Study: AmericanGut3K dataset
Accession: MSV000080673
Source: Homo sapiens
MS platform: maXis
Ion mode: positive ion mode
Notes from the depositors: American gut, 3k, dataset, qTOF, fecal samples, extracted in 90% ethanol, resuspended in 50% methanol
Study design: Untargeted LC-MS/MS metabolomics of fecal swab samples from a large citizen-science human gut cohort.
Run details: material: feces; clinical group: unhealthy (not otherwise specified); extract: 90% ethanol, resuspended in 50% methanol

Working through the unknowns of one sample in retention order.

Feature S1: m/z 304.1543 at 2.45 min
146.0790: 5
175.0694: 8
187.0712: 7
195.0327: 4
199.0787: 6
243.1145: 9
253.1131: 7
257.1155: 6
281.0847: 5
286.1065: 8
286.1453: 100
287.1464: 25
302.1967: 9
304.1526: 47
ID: Composition C17H22NO4+; not identified further.

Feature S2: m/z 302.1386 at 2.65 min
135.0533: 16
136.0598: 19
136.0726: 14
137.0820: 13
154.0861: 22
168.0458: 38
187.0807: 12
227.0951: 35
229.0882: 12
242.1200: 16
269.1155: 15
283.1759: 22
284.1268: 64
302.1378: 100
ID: [M+H]+ of C17H19NO4; probably Oxymorphone, CN1CCC23c4c5ccc(O)c4OC2C(=O)CCC3(O)C1C5 or a near isomer.

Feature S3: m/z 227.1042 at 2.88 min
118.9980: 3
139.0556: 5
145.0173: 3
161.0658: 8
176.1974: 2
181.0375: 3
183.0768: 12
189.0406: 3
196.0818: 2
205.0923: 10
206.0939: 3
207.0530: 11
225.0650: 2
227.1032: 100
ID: Formula: undetermined. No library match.

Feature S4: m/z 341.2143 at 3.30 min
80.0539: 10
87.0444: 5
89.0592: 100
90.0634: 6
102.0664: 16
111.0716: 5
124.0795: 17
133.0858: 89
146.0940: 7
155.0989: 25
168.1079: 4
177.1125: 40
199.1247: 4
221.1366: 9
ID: Small ions: 89.0592 C4H9O2+, 87.0444 C4H7O2+. Often a marker: 89.0592 (polyethylene glycol unit); isomers are possible. Formula: undetermined. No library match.

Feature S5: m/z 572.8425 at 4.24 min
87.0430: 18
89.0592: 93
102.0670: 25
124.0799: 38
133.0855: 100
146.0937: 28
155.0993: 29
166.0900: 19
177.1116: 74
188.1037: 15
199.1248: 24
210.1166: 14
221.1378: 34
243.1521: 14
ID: Small ions: 89.0592 C4H9O2+, 87.0430 C4H7O2+. Often a marker: 89.0592 (polyethylene glycol unit); isomers are possible. Formula: undetermined. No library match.

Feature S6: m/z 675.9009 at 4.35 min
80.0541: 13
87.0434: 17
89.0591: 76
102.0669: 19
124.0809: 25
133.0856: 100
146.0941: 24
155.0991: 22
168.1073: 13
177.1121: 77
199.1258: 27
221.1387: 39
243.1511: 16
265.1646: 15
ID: Small ions: 89.0591 C4H9O2+, 87.0434 C4H7O2+. Often a marker: 89.0591 (polyethylene glycol unit); isomers are possible. Formula: undetermined. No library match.

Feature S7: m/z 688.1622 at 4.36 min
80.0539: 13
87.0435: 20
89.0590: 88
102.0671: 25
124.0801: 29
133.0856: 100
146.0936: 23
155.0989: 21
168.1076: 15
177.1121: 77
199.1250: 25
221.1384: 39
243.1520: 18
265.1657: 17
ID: Small ions: 89.0590 C4H9O2+, 87.0435 C4H7O2+. Often a marker: 89.0590 (polyethylene glycol unit); isomers are possible. Formula: undetermined. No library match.

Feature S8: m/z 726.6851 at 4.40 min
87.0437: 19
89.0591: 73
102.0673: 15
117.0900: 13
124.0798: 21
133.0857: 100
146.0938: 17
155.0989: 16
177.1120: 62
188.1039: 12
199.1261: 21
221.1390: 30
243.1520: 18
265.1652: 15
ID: Small ions: 89.0591 C4H9O2+, 87.0437 C4H7O2+. Often a marker: 89.0591 (polyethylene glycol unit); isomers are possible. Formula: undetermined. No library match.

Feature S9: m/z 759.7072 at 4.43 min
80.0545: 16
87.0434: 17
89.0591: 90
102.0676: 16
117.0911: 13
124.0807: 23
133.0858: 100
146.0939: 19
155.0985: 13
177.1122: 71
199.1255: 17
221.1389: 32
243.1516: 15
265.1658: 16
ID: Small ions: 117.0911 C6H13O2+, 89.0591 C4H9O2+, 87.0434 C4H7O2+. Often a marker: 89.0591 (polyethylene glycol unit); isomers are possible. Formula: undetermined. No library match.

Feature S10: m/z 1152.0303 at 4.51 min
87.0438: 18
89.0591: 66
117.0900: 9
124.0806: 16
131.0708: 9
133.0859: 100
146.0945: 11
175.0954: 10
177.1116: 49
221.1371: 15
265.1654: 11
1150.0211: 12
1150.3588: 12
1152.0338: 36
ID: Small ions: 131.0708 C6H11O3+, 89.0591 C4H9O2+, 87.0438 C4H7O2+. Often a marker: 89.0591 (polyethylene glycol unit); isomers are possible. Formula: undetermined. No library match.

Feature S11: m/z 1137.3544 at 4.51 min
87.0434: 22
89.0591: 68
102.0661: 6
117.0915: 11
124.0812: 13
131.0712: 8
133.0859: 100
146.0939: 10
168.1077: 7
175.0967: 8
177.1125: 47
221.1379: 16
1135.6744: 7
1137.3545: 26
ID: Small ions: 117.0915 C6H13O2+, 89.0591 C4H9O2+, 87.0434 C4H7O2+. Often a marker: 89.0591 (polyethylene glycol unit); isomers are possible. Formula: undetermined. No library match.

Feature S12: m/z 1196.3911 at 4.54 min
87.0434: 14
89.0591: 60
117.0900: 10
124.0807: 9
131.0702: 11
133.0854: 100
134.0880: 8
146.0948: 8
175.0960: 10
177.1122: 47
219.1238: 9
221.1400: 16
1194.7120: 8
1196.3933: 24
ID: Small ions: 89.0591 C4H9O2+, 87.0434 C4H7O2+. Often a marker: 89.0591 (polyethylene glycol unit); isomers are possible. Formula: undetermined. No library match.

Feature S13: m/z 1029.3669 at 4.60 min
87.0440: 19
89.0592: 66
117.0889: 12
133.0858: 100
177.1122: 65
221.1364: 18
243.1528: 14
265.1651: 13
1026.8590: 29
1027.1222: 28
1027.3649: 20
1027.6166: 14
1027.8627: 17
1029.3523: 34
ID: Small ions: 89.0592 C4H9O2+, 87.0440 C4H7O2+. Often a marker: 89.0592 (polyethylene glycol unit); isomers are possible. Formula: undetermined. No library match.

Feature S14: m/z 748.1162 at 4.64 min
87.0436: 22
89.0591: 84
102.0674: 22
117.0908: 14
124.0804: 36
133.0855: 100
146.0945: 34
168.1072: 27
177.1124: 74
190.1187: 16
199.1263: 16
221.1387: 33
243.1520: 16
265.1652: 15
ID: Small ions: 89.0591 C4H9O2+, 87.0436 C4H7O2+. Often a marker: 89.0591 (polyethylene glycol unit); isomers are possible. Formula: undetermined. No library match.

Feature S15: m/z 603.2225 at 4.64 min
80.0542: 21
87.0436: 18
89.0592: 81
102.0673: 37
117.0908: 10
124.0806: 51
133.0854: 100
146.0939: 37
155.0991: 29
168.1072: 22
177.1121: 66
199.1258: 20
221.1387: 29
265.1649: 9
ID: Small ions: 89.0592 C4H9O2+, 87.0436 C4H7O2+. Often a marker: 89.0592 (polyethylene glycol unit); isomers are possible. Formula: undetermined. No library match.
